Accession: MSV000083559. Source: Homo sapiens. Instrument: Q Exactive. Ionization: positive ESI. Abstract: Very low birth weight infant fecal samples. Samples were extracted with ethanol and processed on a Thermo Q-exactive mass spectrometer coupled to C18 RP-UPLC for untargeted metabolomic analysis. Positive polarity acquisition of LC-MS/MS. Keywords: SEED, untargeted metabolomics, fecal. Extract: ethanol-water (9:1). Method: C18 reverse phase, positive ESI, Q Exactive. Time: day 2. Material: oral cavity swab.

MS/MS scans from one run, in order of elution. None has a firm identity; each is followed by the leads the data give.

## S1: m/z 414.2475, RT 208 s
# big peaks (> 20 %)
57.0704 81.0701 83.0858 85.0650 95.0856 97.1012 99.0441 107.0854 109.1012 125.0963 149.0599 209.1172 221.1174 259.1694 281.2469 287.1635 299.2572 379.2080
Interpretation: Low-mass fragments fit 109.1012 C8H13+, 107.0854 C8H11+, 97.1012 C7H13+, 95.0856 C7H11+, 83.0858 C6H11+, 81.0701 C6H9+, 57.0704 C4H9+. Formula candidates: C21H36NO7+, score 0.23.

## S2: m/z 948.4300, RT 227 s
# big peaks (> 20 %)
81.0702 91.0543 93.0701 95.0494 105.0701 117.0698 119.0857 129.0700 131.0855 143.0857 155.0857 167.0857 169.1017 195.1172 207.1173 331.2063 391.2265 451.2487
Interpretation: Low-mass fragments fit 169.1017 C13H13+, 155.0857 C12H11+, 143.0857 C11H11+, 131.0855 C10H11+, 129.0700 C10H9+, 119.0857 C9H11+, 117.0698 C9H9+, 105.0701 C8H9+, 93.0701 C7H9+, 91.0543 C7H7+, 81.0702 C6H9+. Possible markers: 91.0543 (benzyl or tropylium).

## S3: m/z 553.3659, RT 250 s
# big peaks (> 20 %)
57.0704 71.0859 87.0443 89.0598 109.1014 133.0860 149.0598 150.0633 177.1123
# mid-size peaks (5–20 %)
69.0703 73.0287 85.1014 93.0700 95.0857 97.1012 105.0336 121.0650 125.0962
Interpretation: Low-mass fragments fit 109.1014 C8H13+, 97.1012 C7H13+, 95.0857 C7H11+, 93.0700 C7H9+, 89.0598 C4H9O2+, 87.0443 C4H7O2+, 85.1014 C6H13+, 73.0287 C3H5O2+, 71.0859 C5H11+, 69.0703 C5H9+, 57.0704 C4H9+. Possible markers: 89.0598 (polyethylene glycol unit).

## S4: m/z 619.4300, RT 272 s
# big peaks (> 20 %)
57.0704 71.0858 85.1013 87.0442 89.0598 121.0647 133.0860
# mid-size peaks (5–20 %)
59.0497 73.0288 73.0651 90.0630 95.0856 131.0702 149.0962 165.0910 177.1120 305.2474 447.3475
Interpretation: Low-mass fragments fit 95.0856 C7H11+, 89.0598 C4H9O2+, 87.0442 C4H7O2+, 85.1013 C6H13+, 73.0651 C4H9O+, 73.0288 C3H5O2+, 71.0858 C5H11+, 59.0497 C3H7O+, 57.0704 C4H9+. Possible markers: 89.0598 (polyethylene glycol unit).

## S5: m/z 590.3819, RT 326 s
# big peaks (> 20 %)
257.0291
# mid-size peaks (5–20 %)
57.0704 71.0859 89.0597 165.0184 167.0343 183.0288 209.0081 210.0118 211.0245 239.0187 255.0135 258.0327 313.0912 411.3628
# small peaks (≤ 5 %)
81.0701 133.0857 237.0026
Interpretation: Low-mass fragments fit 89.0597 C4H9O2+, 71.0859 C5H11+, 57.0704 C4H9+. Formula candidates: C30H57NO8P+, score 0.32.

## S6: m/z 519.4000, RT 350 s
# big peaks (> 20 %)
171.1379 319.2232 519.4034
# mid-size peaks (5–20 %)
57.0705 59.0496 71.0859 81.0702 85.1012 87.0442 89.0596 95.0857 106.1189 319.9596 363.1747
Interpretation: Low-mass fragments fit 95.0857 C7H11+, 89.0596 C4H9O2+, 87.0442 C4H7O2+, 85.1012 C6H13+, 81.0702 C6H9+, 71.0859 C5H11+, 59.0496 C3H7O+, 57.0705 C4H9+. Possible markers: 89.0596 (polyethylene glycol unit). Formula candidates: C27H55N2O7+, score 0.28.

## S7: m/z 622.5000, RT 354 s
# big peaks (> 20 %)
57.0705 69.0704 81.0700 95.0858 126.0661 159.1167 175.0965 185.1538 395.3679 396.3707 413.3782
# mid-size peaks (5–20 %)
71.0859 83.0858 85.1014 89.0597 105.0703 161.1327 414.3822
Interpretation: Low-mass fragments fit 161.1327 C12H17+, 159.1167 C12H15+, 105.0703 C8H9+, 95.0858 C7H11+, 89.0597 C4H9O2+, 85.1014 C6H13+, 83.0858 C6H11+, 81.0700 C6H9+, 71.0859 C5H11+, 69.0704 C5H9+, 57.0705 C4H9+. Possible markers: 89.0597 (polyethylene glycol unit).

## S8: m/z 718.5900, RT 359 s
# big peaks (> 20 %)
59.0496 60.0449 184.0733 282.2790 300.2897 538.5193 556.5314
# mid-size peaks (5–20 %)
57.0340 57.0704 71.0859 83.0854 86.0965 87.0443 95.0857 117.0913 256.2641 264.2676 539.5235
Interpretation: Low-mass fragments fit 117.0913 C6H13O2+, 95.0857 C7H11+, 87.0443 C4H7O2+, 86.0965 C5H12N+, 83.0854 C6H11+, 71.0859 C5H11+, 60.0449 C2H6NO+, 59.0496 C3H7O+, 57.0704 C4H9+, 57.0340 C3H5O+. Formula candidates: C44H81NO4P+, score 0.14.
